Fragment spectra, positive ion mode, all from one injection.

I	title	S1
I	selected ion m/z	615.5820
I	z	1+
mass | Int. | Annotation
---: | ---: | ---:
57.068 | 2 | 
57.071 | 10 | C4H9+
59.050 | 3 | C3H7O+
59.061 | 2 | C2H7N2+
71.049 | 2 | C4H7O+
71.086 | 12 | C5H11+
83.086 | 2 | C6H11+
85.102 | 12 | C6H13+
89.060 | 26 | 
90.977 | 7 | 
93.088 | 2 | 
95.086 | 3 | C7H11+
97.102 | 2 | C7H13+
107.967 | 2 | 
117.092 | 3 | C6H13O2+
133.088 | 13 | 
135.119 | 2 | 
158.965 | 3 | 
177.114 | 3 | 
244.970 | 2 | 
283.265 | 3 | C18H35O2+
343.225 | 5 | 
615.580 | 100 | precursor
END
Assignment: Tentatively CCCCCCCCCCCCCCCCCC(=O)NCCNC(=O)CCCCCCCCCCCCCCCCC or a related isomer (C38H76N2O2, [M+Na]+). This ion alone may not settle the call. Confidence 0.58. Observed at 375 s.

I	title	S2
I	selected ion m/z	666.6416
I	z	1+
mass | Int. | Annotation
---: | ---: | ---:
90.977 | 7 | 
158.965 | 6 | 
283.262 | 17 | C18H35O2+
311.293 | 100 | C20H39O2+
312.297 | 23 | 
END
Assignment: Tentative composition C42H84NO4+. Confidence 0.64. Observed at 375 s.
Chance of each structure for C42H84NO4 [M]+: dimethylbis[2-(octadecanoyloxy)ethyl]azanium, CCCCCCCCCCCCCCCCCC(=O)OCC[N+](C)(C)CCOC(=O)CCCCCCCCCCCCCCCCC (30%); something else (70%)

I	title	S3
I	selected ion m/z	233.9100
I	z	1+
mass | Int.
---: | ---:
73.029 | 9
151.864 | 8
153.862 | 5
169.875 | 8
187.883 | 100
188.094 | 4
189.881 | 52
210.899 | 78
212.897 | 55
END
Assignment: Likely inorganic or metal-containing ion. Confidence 0.80. Observed at 376 s.

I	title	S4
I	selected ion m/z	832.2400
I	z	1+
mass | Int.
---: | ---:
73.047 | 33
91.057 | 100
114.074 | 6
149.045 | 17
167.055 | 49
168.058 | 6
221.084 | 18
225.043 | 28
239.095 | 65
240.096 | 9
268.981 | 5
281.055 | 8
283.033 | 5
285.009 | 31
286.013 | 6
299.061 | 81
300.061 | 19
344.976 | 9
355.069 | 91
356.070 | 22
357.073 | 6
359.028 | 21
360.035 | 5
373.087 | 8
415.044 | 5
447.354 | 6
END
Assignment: Likely siloxane background ion. Confidence 0.95. Observed at 376 s.

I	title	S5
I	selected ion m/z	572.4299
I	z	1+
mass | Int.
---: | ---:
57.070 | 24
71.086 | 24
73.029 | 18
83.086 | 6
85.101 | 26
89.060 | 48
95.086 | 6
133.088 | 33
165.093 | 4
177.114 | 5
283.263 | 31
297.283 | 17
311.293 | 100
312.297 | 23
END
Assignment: No annotation. Observed at 378 s.

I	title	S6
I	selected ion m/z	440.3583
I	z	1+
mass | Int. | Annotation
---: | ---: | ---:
57.070 | 36 | C4H9+
59.061 | 5 | 
71.086 | 44 | C5H11+
73.029 | 6 | C3H5O2+
81.070 | 4 | C6H9+
83.086 | 14 | C6H11+
85.101 | 51 | C6H13+
89.060 | 100 | C4H9O2+
90.977 | 45 | 
133.086 | 59 | C6H13O3+
177.115 | 19 | C11H15NO+•
229.219 | 4 | 
271.157 | 7 | 
283.179 | 20 | 
327.226 | 56 | 
328.235 | 5 | 
373.232 | 49 | 
423.341 | 18 | 
END
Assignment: Ion C22H50NO7+, likely [M+NH4]+ of C22H46O7; structure open. Confidence 0.86. Observed at 379 s.
Chance of each structure for C22H46O7 [M+NH4]+: CCCCCCCCCCOCCOCCOCCOCCOCCOCCO (30%); CC(C)CCCCCCCOCCOCCOCCOCCOCCOCCO (4%); something else (66%)

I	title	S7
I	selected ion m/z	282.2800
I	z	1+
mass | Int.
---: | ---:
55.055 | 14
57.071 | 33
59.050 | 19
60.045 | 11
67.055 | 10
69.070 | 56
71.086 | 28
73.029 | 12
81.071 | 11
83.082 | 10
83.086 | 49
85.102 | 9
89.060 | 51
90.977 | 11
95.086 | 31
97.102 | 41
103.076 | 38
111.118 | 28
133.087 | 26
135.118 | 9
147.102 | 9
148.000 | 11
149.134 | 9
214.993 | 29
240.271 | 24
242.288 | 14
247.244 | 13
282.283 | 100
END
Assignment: Mass differences fit H2O + NH3 to 247.244, C2H2O to 240.271. Observed at 379 s.

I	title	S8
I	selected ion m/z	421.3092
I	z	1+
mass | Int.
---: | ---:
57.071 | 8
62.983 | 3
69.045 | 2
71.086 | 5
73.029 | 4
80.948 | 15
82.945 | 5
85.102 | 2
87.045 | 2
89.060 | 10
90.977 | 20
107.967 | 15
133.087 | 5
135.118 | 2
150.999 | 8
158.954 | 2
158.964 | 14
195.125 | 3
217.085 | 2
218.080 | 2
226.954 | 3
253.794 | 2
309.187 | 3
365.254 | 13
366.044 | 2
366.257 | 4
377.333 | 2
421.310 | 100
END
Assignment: Unassigned. Observed at 379 s.

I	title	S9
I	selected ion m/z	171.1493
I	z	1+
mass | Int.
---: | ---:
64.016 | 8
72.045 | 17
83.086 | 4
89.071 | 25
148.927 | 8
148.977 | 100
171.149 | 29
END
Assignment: The ion is C9H19N2O+. A better scan would help confirm this. Much of the strong signal is not assigned to this ion. Observed at 380 s.

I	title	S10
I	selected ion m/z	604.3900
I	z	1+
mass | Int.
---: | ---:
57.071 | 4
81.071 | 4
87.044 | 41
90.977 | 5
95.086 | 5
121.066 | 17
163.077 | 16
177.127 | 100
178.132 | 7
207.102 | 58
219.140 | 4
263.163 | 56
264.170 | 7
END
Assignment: No annotation. Observed at 381 s.

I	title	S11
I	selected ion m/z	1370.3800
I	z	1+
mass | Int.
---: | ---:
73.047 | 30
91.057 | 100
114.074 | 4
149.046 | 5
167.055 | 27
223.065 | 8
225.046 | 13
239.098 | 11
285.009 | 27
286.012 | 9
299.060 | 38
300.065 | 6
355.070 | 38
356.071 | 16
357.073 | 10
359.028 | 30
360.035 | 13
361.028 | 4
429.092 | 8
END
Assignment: Likely siloxane background ion. Confidence 0.95. Observed at 382 s.

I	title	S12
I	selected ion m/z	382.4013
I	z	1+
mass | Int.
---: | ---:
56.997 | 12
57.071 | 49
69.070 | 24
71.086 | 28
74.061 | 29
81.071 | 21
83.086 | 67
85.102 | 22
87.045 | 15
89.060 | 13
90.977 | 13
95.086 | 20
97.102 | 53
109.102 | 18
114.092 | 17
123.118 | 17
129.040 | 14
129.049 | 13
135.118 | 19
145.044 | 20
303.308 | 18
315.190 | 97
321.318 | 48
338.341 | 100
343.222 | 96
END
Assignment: Unknown. Observed at 382 s.

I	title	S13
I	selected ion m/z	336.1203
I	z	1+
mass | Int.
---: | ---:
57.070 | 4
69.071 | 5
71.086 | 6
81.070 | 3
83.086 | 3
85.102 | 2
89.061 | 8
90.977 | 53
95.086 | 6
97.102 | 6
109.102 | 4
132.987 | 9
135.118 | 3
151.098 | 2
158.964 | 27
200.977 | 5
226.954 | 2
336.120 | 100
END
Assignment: Tentative composition C18H19NNaO4+. Observed at 382 s.

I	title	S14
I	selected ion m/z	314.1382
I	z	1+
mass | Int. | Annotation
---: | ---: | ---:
268.070 | 4 | 
268.096 | 100 | C16H14NO3+ loss of C2H6O
269.099 | 21 | 
286.107 | 56 | C16H16NO4+ loss of C2H4
287.110 | 12 | 
293.073 | 8 | 
END
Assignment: [M+H]+ of C18H19NO4; best candidate, uncertain: Coumarin 314, CCOC(=O)c1cc2cc3c4c(c2oc1=O)CCCN4CCC3. Confidence 0.63. Observed at 384 s.
Chance of each structure for C18H19NO4 [M+H]+: Coumarin 314, CCOC(=O)c1cc2cc3c4c(c2oc1=O)CCCN4CCC3 (63%); something else (37%)

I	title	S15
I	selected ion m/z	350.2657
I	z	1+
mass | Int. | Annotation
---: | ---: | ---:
57.071 | 30 | C4H9+
69.071 | 5 | C5H9+
71.086 | 35 | C5H11+
80.948 | 5 | 
81.070 | 6 | C6H9+
83.086 | 11 | C6H11+
85.101 | 38 | C6H13+
89.060 | 81 | 
90.977 | 4 | 
121.102 | 5 | C9H13+
133.086 | 44 | 
135.004 | 5 | 
142.836 | 5 | 
148.000 | 5 | 
151.098 | 24 | C9H13NO+•
177.113 | 9 | 
194.989 | 5 | 
195.123 | 45 | 
214.993 | 11 | 
268.066 | 25 | 
304.260 | 90 | 
305.268 | 25 | 
311.094 | 6 | 
311.128 | 10 | 
335.278 | 45 | 
350.266 | 100 | precursor
END
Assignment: Tentative composition C21H36NO3+. A better scan would help confirm this. Confidence 0.72. Observed at 384 s.

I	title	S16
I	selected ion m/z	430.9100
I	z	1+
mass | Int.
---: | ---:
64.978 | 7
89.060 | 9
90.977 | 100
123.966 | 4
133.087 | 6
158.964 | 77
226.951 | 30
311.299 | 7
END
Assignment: Likely inorganic or metal-containing ion. Confidence 0.80. Observed at 384 s.

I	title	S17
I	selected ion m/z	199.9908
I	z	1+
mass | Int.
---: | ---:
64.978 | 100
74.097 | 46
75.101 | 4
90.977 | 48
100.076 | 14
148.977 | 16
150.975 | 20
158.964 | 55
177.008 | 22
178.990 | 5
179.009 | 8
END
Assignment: Likely inorganic or metal-containing ion. Confidence 0.80. Observed at 385 s.

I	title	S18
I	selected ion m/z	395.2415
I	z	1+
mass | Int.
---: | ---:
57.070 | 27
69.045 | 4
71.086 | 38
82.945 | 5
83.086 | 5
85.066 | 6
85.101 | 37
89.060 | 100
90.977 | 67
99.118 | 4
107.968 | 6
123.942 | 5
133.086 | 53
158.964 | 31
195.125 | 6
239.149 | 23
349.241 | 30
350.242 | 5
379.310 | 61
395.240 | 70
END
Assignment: Unknown. Observed at 385 s.

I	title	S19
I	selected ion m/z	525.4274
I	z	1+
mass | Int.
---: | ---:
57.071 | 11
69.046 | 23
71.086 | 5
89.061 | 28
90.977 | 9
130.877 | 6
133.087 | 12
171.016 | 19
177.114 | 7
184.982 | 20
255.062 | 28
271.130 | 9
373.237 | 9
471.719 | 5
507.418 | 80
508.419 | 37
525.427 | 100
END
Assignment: Mass differences fit H2O to 507.418. Observed at 386 s.

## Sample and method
Acquired on: Q Exactive
Preparation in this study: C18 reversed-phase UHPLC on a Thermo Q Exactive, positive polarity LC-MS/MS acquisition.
Run details: run type: standard; method: C18 RP-UHPLC, positive mode, Q Exactive
Study: ONR HumanStudy
Repository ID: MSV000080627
